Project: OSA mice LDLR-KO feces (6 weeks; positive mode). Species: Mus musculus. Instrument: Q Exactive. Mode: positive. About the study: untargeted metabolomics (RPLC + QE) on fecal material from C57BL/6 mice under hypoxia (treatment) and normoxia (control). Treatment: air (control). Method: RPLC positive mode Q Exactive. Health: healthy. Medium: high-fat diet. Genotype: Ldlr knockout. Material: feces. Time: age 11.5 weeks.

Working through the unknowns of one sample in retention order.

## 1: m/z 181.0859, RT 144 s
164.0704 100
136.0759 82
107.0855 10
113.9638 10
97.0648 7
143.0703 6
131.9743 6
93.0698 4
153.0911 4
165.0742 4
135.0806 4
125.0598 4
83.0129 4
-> Best ion formula, uncertain: C10H13O3+. Much of the strong signal is not assigned to this ion.

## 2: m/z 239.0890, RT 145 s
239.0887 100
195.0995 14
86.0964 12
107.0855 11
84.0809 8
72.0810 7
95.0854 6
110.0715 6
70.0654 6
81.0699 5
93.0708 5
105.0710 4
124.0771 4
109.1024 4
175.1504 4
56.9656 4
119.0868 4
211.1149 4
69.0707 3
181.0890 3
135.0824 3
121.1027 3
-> Precursor loses CO2 to 195.0995. Fragments with one fitting formula: 107.0855 C8H11+, 95.0854 C7H11+, 93.0708 C7H9+, 86.0964 C5H12N+, 84.0809 C5H10N+, 81.0699 C6H9+, 72.0810 C4H10N+, 70.0654 C4H8N+, 69.0707 C5H9+.

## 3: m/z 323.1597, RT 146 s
164.0704 100 C9H10NO2+
182.0812 83 C9H12NO3+
124.0758 23 C7H10NO+
165.0740 11
183.0846 10
136.0758 9 C8H10NO+
-> Best ion formula, uncertain: C16H23N2O5+. (p = 0.51)

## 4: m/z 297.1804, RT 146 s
139.0504 100 C6H7N2O2+
297.1802 67 C15H25N2O4+ (precursor)
86.0965 24 C5H12N+
110.0714 12
121.0398 9 C6H5N2O+
140.0540 8
70.0654 6 C4H8N+
175.0868 6
81.0700 5 C6H9+
120.0809 5 C8H10N+
-> Best ion formula, uncertain: C15H25N2O4+. A better scan would help confirm this. (p = 0.76)

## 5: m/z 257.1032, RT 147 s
257.1030 100 C13H13N4O2+ (precursor)
186.1027 36 C11H12N3+ (loss of C2HNO2)
214.0975 22 C12H12N3O+ (loss of HNCO)
86.0964 7
70.0654 5 C4H8N+
187.1064 5
139.1120 4
72.0811 3
120.0809 3 C8H10N+
215.1009 3
199.1476 3
110.0713 3 C5H8N3+
61.0400 3
84.0809 2
116.0709 2
181.1336 2
165.0932 2
107.0503 2
85.0405 2 C3H5N2O+
138.1296 1
95.0865 1
69.0708 1 C5H9+
-> [M+H]+ of C13H12N4O2, probably Lumiflavin, Cc1cc2nc3c(O)nc(=O)nc-3n(C)c2cc1C. (p = 0.78).
Possible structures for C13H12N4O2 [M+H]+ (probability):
- Lumiflavin, Cc1cc2nc3c(O)nc(=O)nc-3n(C)c2cc1C: 78%
- something else: 22%

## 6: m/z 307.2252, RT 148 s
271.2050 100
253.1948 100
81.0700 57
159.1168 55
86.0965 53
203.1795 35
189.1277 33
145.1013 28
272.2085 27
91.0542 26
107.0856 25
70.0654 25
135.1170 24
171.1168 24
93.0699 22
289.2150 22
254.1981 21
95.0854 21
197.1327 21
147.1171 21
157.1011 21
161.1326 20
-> Precursor loses H2O to 289.2150, 2 H2O to 271.2050, 3 H2O to 253.1948. Fragments with one fitting formula: 161.1326 C12H17+, 159.1168 C12H15+, 147.1171 C11H15+, 145.1013 C11H13+, 135.1170 C10H15+, 107.0856 C8H11+, 95.0854 C7H11+, 93.0699 C7H9+, 91.0542 C7H7+, 86.0965 C5H12N+, 81.0700 C6H9+, 70.0654 C4H8N+.

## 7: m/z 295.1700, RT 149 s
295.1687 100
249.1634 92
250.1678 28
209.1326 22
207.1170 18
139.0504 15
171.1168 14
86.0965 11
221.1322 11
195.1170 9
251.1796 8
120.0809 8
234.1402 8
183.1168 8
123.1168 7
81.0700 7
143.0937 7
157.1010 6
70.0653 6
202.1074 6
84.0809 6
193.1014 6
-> Fragments with one fitting formula: 171.1168 C13H15+, 157.1010 C12H13+, 123.1168 C9H15+, 120.0809 C8H10N+, 86.0965 C5H12N+, 84.0809 C5H10N+, 81.0700 C6H9+, 70.0653 C4H8N+.

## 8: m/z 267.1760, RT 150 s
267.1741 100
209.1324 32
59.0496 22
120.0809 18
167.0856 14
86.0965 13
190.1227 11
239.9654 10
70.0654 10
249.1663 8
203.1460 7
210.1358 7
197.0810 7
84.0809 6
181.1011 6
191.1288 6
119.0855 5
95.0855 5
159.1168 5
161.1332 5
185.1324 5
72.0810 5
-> Precursor loses H2O to 249.1663. Fragments with one fitting formula: 161.1332 C12H17+, 159.1168 C12H15+, 119.0855 C9H11+, 95.0855 C7H11+, 59.0496 C3H7O+.
